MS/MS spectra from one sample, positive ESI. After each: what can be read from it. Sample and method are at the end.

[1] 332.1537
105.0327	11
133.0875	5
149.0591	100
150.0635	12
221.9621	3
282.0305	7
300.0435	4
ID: Likely Diethylene glycol dibenzoate, O=C(OCCOCCOC(=O)c1ccccc1)c1ccccc1 (C18H18O5, [M+NH4]+). This scan alone may not settle the call. It comes off at 94 s.
Structure candidates for C18H18O5 [M+NH4]+, most likely first: Diethylene glycol dibenzoate, O=C(OCCOCCOC(=O)c1ccccc1)c1ccccc1 0.80; other 0.20

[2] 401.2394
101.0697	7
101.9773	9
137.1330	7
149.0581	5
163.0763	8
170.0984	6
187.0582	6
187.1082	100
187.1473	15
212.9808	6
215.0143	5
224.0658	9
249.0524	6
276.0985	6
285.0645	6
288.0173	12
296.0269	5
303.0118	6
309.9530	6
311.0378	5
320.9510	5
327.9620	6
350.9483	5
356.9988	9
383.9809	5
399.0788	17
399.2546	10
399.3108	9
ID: Likely formula C18H32N4O6 ([M+H]+, ion C18H33N4O6+). This scan alone may not settle the call. It comes off at 89 s.

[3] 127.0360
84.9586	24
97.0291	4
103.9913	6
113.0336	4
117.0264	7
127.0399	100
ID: Reads as inorganic or metal-containing ion. This scan alone may not settle the call. It comes off at 76 s.

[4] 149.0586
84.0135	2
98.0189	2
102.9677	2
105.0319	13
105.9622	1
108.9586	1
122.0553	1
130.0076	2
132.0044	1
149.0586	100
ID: Ion formula probably C7H10NaO2+. This scan alone may not settle the call. It comes off at 83 s.

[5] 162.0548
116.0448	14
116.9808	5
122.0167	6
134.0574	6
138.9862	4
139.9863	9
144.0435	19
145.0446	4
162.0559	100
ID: Ion formula probably C9H8NO2+. This scan alone may not settle the call. It comes off at 91 s.

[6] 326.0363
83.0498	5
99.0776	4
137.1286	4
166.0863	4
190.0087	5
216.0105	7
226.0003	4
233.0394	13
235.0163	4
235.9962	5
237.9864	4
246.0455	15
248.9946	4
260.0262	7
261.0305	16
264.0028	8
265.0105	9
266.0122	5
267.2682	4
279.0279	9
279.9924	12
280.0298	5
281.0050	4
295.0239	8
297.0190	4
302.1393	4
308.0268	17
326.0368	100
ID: Tentatively Urothion, CSc1c(C(O)CO)sc2nc3nc(N)[nH]c(=O)c3nc12 (C11H11N5O3S2, [M+H]+). This scan alone may not settle the call. It comes off at 88 s.
Structure candidates for C11H11N5O3S2 [M+H]+, most likely first: Urothion, CSc1c(C(O)CO)sc2nc3nc(N)[nH]c(=O)c3nc12 0.64; other 0.36

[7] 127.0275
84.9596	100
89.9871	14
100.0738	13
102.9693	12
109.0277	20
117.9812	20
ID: Reads as inorganic or metal-containing ion. It comes off at 80 s.

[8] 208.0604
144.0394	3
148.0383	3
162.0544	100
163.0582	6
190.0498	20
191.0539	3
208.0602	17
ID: Likely formula C10H9NO4 ([M+H]+, ion C10H10NO4+). This scan alone may not settle the call. It comes off at 91 s.

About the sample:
Source: Homo sapiens
Instrument: impact
Study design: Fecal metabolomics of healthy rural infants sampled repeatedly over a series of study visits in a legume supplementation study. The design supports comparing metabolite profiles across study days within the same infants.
Time: day 0
Clinical group: healthy
Material: feces
Extract: ethanol-water (9:1)
Method: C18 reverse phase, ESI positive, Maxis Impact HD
Title: Malawi Legume Study
